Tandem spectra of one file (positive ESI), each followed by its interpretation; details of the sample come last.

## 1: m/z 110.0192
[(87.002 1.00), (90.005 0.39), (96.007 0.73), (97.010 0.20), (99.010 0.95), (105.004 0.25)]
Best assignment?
Probably not a sample metabolite as such: magnesium adduct ion, MgC2H7O2Na+. This scan alone may not settle the call. Estimated probability 0.80. RT = 163 s

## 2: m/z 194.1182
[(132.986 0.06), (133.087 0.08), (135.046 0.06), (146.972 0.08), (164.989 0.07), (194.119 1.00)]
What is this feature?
Tentative composition C11H16NO2+. This scan alone may not settle the call. RT = 170 s

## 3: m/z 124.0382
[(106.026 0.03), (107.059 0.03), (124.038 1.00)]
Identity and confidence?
Tentative composition C6H6NO2+. This scan alone may not settle the call. RT = 172 s

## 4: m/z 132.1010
[(86.095 1.00) = C5H12N+ (CH2O2 lost), (90.973 0.04), (113.964 0.11), (114.086 0.04), (122.018 0.05), (126.997 0.04), (132.101 0.76) = C6H14NO2+ precursor]
Best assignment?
Ion C6H14NO2+, likely [M+H]+ of C6H13NO2; structure open. Estimated probability 0.86. RT = 174 s.
Chance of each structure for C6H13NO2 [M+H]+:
Isoleucine, CCC(C)C(N)C(=O)O, p=0.16
Leucine, CC(C)CC(N)C(=O)O, p=0.05
none of these, p=0.79

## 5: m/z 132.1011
[(86.095 0.68) = C5H12N+ (CH2O2 lost), (87.002 0.04), (87.100 0.06), (98.974 0.03), (112.025 0.05), (112.989 0.03), (120.025 0.05), (132.101 1.00) = C6H14NO2+ precursor]
What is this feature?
Ion C6H14NO2+, likely [M+H]+ of C6H13NO2; structure open. Class: Carboxylic acids and derivatives. This scan alone may not settle the call. Estimated probability 0.92. RT = 175 s.
Chance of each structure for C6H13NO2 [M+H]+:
Leucine, CC(C)CC(N)C(=O)O, p=0.41
Isoleucine, CCC(C)C(N)C(=O)O, p=0.08
none of these, p=0.51

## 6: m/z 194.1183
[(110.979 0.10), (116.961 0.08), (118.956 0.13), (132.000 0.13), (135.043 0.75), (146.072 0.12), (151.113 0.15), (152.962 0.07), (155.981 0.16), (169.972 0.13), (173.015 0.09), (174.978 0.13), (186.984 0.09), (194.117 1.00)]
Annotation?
Tentative composition C11H16NO2+. This scan alone may not settle the call. RT = 176 s

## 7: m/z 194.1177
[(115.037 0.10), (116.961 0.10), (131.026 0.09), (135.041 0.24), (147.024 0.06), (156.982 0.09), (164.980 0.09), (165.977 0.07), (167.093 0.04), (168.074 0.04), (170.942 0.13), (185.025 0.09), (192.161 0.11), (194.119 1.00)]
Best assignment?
Tentative composition C11H16NO2+. This scan alone may not settle the call. RT = 177 s

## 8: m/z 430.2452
[(123.117 0.08) = C9H15+, (159.064 0.05) = C7H11O4+ (*CCOC(=O)CCC(=O)OC), (174.995 0.01), (176.088 0.02), (216.124 0.45) = C10H18NO4+, (217.130 0.06), (255.793 0.01), (317.000 0.01), (334.131 0.02), (340.160 0.01), (387.239 0.01), (389.257 0.01), (399.229 0.02), (430.244 1.00) = C21H36NO8+ precursor]
What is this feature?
[M+H]+ of C21H35NO8, probably COC(=O)CCC(=O)OCCN1C(C)(C)CC(OC(=O)CCC(=O)OC)CC1(C)C. Estimated probability 0.74. RT = 183 s.
Chance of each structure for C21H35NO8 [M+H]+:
COC(=O)CCC(=O)OCCN1C(C)(C)CC(OC(=O)CCC(=O)OC)CC1(C)C, p=0.74
none of these, p=0.26

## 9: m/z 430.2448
[(115.037 0.08), (123.116 0.06) = C9H15+, (141.001 0.02), (159.067 0.05), (176.094 0.04), (216.125 0.49) = C10H18NO4+, (217.131 0.03), (228.924 0.02), (242.138 0.04) = C12H20NO4+, (244.103 0.02), (255.160 0.02) = C14H23O4+, (298.203 0.02), (323.114 0.02), (430.244 1.00) = C21H36NO8+ precursor]
What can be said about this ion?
[M+H]+ of C21H35NO8, probably COC(=O)CCC(=O)OCCN1C(C)(C)CC(OC(=O)CCC(=O)OC)CC1(C)C. Estimated probability 0.75. RT = 184 s.
Chance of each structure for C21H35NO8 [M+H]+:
COC(=O)CCC(=O)OCCN1C(C)(C)CC(OC(=O)CCC(=O)OC)CC1(C)C, p=0.75
none of these, p=0.25

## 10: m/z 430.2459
[(115.028 0.03), (115.040 0.03) = C5H7O3+ (*C(=O)CCC(=O)OC), (123.115 0.09), (124.123 0.05), (143.982 0.03), (154.127 0.03), (159.062 0.10), (159.983 0.04), (216.123 0.50) = C10H18NO4+, (217.128 0.04), (342.106 0.03), (360.922 0.03), (387.245 0.03), (430.245 1.00) = C21H36NO8+ precursor]
Identity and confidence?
[M+H]+ of C21H35NO8, probably COC(=O)CCC(=O)OCCN1C(C)(C)CC(OC(=O)CCC(=O)OC)CC1(C)C. This scan alone may not settle the call. Estimated probability 0.73. RT = 185 s.
Chance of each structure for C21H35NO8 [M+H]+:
COC(=O)CCC(=O)OCCN1C(C)(C)CC(OC(=O)CCC(=O)OC)CC1(C)C, p=0.73
none of these, p=0.27

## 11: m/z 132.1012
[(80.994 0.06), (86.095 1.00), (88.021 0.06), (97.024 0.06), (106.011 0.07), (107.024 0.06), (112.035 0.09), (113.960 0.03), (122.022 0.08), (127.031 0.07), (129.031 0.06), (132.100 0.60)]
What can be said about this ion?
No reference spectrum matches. Formula candidates: C6H14NO2+ (score 0.21, explains 29%). Mass differences fit CH2O2 to 86.095. RT = 190 s

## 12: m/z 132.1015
[(86.095 0.83) = C5H12N+ (CH2O2 lost), (87.101 0.08), (98.976 0.05), (113.932 0.06), (120.024 0.07), (132.100 1.00) = C6H14NO2+ precursor]
Identity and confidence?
Tentatively Leucine, CC(C)CC(N)C(=O)O or a related isomer (C6H13NO2, [M+H]+). This scan alone may not settle the call. Estimated probability 0.60. RT = 198 s.
Chance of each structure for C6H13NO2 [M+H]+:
Leucine, CC(C)CC(N)C(=O)O, p=0.60
Isoleucine, CCC(C)C(N)C(=O)O, p=0.05
none of these, p=0.35

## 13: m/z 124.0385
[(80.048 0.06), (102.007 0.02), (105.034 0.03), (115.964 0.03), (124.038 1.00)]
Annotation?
Ion formula C6H6NO2+; adduct and structure open. This scan alone may not settle the call. RT = 202 s

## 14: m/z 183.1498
[(85.064 0.08) = C5H9O+ (C5H10N2 lost), (97.964 0.09), (113.964 0.25), (116.964 0.05), (131.975 0.05), (141.958 0.13), (148.038 0.06), (150.955 0.07), (156.010 0.06), (156.138 1.00) = C9H18NO+ (HCN lost), (158.978 0.05), (159.970 0.18), (177.983 0.05), (183.152 0.45)]
Best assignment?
Ion C10H19N2O+, likely [M+H]+ of C10H18N2O; structure open. Estimated probability 0.89. RT = 206 s

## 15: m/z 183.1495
[(85.063 0.09), (101.031 0.03), (112.021 0.03), (113.963 0.04), (126.027 0.03), (131.977 0.03), (141.957 0.08), (152.070 0.03), (156.139 1.00) = C9H18NO+ (HCN lost), (157.141 0.09), (159.969 0.20), (164.987 0.03), (165.091 0.03), (183.150 0.86) = C10H19N2O+ precursor]
What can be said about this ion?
Ion C10H19N2O+, likely [M+H]+ of C10H18N2O; structure open. This scan alone may not settle the call. Estimated probability 0.91. RT = 210 s

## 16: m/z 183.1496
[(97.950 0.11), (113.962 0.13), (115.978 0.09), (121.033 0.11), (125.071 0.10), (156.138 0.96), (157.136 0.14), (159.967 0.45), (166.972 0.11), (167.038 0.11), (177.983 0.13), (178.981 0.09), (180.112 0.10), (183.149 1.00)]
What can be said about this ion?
Ion formula C10H19N2O+; adduct and structure open. This scan alone may not settle the call. RT = 212 s

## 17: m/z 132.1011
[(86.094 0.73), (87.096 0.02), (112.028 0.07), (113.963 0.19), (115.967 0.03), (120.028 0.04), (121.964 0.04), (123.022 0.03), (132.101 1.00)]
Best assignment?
Ion formula C6H14NO2+; adduct and structure open. This scan alone may not settle the call. RT = 213 s

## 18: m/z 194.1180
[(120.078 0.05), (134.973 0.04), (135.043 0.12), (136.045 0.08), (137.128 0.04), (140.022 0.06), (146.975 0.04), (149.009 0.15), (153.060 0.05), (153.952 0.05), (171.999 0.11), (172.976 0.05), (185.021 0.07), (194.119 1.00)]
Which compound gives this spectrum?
Tentative composition C11H16NO2+. This scan alone may not settle the call. RT = 215 s

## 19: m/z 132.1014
[(86.095 0.93) = C5H12N+ (CH2O2 lost), (87.100 0.14), (90.943 0.05), (104.012 0.04), (112.029 0.10), (122.013 0.07), (132.101 1.00) = C6H14NO2+ precursor]
Identity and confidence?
Ion C6H14NO2+, likely [M+H]+ of C6H13NO2; structure open. This scan alone may not settle the call. Estimated probability 0.92. RT = 215 s.
Chance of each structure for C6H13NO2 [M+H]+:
Leucine, CC(C)CC(N)C(=O)O, p=0.41
Isoleucine, CCC(C)C(N)C(=O)O, p=0.08
none of these, p=0.51

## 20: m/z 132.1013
[(86.095 0.79) = C5H12N+ (CH2O2 lost), (86.972 0.04), (87.097 0.04), (95.028 0.03), (105.017 0.05), (113.963 0.11), (122.021 0.05), (126.995 0.04), (132.101 1.00) = C6H14NO2+ precursor]
What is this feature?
Ion C6H14NO2+, likely [M+H]+ of C6H13NO2; structure open. This scan alone may not settle the call. Estimated probability 0.91. RT = 223 s.
Chance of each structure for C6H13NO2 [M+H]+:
Leucine, CC(C)CC(N)C(=O)O, p=0.21
Isoleucine, CCC(C)C(N)C(=O)O, p=0.03
none of these, p=0.76

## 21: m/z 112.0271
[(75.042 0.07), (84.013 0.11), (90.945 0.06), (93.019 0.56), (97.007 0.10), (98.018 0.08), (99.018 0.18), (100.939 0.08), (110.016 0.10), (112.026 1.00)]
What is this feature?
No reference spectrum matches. No confident formula. RT = 228 s

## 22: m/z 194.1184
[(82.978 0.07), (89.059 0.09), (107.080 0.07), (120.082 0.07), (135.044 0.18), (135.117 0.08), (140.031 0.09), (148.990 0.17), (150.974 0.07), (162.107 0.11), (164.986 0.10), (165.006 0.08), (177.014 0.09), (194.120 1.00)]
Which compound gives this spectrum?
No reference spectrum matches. No confident formula. Mass differences fit C3H9N to 135.044. RT = 242 s

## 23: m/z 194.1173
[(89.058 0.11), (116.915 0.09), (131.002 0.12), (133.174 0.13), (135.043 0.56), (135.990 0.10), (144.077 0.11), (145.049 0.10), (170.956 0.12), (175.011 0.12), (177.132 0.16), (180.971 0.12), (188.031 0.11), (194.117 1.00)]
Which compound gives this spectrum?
Tentative composition C11H16NO2+. RT = 251 s

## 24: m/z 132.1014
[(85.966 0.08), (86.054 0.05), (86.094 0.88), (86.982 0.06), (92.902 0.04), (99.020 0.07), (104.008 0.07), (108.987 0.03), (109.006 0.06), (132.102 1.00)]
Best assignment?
Tentative composition C6H14NO2+. RT = 253 s

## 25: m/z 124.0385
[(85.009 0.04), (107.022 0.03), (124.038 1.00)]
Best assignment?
Tentative composition C6H6NO2+. This scan alone may not settle the call. RT = 264 s

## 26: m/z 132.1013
[(86.095 0.67) = C5H12N+ (CH2O2 lost), (110.981 0.05), (112.031 0.05), (113.956 0.04), (113.963 0.05), (122.010 0.04), (132.101 1.00) = C6H14NO2+ precursor]
Which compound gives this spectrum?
Tentatively Leucine, CC(C)CC(N)C(=O)O or a related isomer (C6H13NO2, [M+H]+). Class: Carboxylic acids and derivatives. Estimated probability 0.64. RT = 269 s.
Chance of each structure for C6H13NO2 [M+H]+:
Leucine, CC(C)CC(N)C(=O)O, p=0.64
Isoleucine, CCC(C)C(N)C(=O)O, p=0.06
none of these, p=0.30

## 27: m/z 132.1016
[(86.095 1.00) = C5H12N+ (CH2O2 lost), (87.098 0.10), (90.900 0.06), (113.964 0.07), (116.006 0.06), (120.024 0.04), (132.101 0.74) = C6H14NO2+ precursor]
Best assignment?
Ion C6H14NO2+, likely [M+H]+ of C6H13NO2; structure open. This scan alone may not settle the call. Estimated probability 0.91. RT = 271 s.
Chance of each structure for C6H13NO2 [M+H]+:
Leucine, CC(C)CC(N)C(=O)O, p=0.23
none of these, p=0.77

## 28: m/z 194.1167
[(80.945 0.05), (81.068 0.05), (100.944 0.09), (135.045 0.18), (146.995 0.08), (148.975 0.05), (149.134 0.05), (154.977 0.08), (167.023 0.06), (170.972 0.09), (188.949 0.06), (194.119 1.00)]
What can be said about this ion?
Ion formula C11H16NO2+; adduct and structure open. This scan alone may not settle the call. RT = 273 s

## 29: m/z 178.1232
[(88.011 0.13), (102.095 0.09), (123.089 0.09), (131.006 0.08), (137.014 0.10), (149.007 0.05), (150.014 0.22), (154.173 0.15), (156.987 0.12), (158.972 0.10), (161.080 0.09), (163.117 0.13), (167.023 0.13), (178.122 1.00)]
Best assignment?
Tentative composition C11H16NO+. This scan alone may not settle the call. RT = 283 s

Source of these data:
MS platform: maXis
Run details: run type: blank
Study: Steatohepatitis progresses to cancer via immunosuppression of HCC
